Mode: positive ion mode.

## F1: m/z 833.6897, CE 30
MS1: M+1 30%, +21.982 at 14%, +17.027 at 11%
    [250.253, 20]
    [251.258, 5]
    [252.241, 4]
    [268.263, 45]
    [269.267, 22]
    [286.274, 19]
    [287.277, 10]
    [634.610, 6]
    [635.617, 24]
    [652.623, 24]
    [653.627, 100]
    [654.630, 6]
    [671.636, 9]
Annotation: Composition C47H94NO10+; not identified further. The selected precursor is its M+1 isotope peak. tR 16.9 min.

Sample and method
Species: Caenorhabditis elegans
MS platform: Thermo Orbitrap ID-X Tribrid
Study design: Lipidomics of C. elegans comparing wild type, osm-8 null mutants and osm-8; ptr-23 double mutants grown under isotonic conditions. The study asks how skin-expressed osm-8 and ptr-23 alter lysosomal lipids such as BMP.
Time: day 1 adult
Medium: NGM plates with OP50, 51 mM NaCl
Method: positive mode lipidomics, C18
Material: whole worms (day 1 adults)
Genotype: wild type
Project: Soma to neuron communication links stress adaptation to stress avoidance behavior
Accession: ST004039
